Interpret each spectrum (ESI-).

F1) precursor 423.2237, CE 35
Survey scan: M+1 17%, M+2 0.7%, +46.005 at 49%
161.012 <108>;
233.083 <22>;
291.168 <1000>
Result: The ion is C19H35O10-. This scan alone may not settle the call. tR 53.9 min.

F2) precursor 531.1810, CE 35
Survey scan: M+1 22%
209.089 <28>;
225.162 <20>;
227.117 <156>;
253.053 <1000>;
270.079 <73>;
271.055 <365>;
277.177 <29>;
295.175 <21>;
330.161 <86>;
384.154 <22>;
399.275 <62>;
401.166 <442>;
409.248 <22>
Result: Tentative formulas, best first: C26H31N2O8S-, score 0.15. tR 53.2 min.

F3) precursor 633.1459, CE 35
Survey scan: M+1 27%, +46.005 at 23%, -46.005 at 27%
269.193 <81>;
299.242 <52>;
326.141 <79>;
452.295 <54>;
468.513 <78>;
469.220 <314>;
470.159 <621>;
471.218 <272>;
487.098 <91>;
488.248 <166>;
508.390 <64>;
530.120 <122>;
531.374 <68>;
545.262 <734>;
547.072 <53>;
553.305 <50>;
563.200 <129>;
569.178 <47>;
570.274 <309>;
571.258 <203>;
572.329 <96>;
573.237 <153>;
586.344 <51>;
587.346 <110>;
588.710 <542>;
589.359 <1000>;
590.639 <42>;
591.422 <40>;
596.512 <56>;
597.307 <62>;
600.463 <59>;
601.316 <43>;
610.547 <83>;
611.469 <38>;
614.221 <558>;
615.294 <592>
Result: Ion formula probably C29H29O16-. This scan alone may not settle the call. Much of the strong signal is not assigned to this ion. tR 54.1 min.

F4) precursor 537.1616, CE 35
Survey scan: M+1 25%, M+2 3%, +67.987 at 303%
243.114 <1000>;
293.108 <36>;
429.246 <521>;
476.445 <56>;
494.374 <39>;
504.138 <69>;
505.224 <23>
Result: Ion formula probably C25H29O13-. This scan alone may not settle the call. Much of the strong signal is not assigned to this ion. tR 54.2 min.

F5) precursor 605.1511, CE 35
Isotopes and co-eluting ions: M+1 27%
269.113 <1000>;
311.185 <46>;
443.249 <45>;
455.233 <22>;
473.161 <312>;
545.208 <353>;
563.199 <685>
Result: The ion is C28H29O15-. This scan alone may not settle the call. Much of the strong signal is not assigned to this ion. tR 54.0 min.

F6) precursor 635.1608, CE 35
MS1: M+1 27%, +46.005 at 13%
284.115 <213>;
299.130 <1000> (C18H19O4-);
341.058 <52> (C7H17O15-);
575.166 <72>;
593.139 <143>;
617.347 <58>
Result: Ion formula probably C29H31O16-. Another ion of the same compound would help confirm this. tR 53.3 min.

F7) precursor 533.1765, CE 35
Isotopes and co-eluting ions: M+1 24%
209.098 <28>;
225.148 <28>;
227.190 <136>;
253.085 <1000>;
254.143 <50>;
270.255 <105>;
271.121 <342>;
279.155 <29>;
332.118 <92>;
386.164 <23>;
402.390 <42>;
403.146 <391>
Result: Tentative formulas, best first: C17H33N4O13S-, score 0.15. tR 53.1 min.

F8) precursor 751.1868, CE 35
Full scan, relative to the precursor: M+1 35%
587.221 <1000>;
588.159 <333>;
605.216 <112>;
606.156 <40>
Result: The ion is C37H35O17-. This scan alone may not settle the call. Much of the strong signal is not assigned to this ion. tR 53.2 min.

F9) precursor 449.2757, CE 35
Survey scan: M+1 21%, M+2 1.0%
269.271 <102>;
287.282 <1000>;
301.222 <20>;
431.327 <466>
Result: The ion is C22H41O9-. This scan alone may not settle the call. tR 53.5 min.

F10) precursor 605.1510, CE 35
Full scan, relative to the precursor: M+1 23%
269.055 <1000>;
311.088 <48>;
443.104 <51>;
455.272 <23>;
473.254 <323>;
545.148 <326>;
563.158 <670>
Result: Ion formula probably C28H29O15-. This scan alone may not settle the call. Much of the strong signal is not assigned to this ion. tR 53.1 min.

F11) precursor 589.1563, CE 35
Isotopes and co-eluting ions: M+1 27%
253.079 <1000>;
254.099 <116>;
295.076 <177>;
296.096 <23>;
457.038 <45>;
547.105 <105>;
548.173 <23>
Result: The ion is C28H29O14-. This scan alone may not settle the call. Much of the strong signal is not assigned to this ion. tR 53.8 min.

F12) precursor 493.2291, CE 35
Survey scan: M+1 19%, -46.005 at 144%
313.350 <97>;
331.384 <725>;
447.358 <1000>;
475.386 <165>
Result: Ion formula probably C22H37O12-. This scan alone may not settle the call. Much of the strong signal is not assigned to this ion. tR 52.9 min.

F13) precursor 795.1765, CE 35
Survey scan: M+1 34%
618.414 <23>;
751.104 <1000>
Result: Ion formula probably C38H35O19-. This scan alone may not settle the call. Much of the strong signal is not assigned to this ion. tR 53.1 min.

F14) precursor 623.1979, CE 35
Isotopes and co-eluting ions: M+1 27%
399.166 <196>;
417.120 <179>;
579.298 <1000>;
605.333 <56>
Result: Ion formula probably C29H35O15-. Much of the strong signal is not assigned to this ion. tR 54.0 min.

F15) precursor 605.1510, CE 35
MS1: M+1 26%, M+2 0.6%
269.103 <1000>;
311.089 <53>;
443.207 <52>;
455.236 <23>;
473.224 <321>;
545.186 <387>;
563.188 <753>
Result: Ion formula probably C26H30NaO15-. Another ion of the same compound would help confirm this. Much of the strong signal is not assigned to this ion. tR 53.5 min.

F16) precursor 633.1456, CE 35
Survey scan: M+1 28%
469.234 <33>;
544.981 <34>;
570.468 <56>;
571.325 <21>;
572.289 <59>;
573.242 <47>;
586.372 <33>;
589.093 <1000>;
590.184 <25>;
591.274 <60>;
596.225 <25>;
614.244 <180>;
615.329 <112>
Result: Ion formula probably C29H29O16-. This scan alone may not settle the call. Much of the strong signal is not assigned to this ion. tR 53.7 min.

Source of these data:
Listed for the study as a whole: Petroselinum crispum, blank sample
Mass spectrometer: LTQ-FT (Thermo Fisher Scientific)
Sample metadata: organism: Petroselinum crispum; tissue: shoot; treatment: greenhouse grown, 34S labeled; cultivar: Paramount
Study: LC-MS analysis of parsley
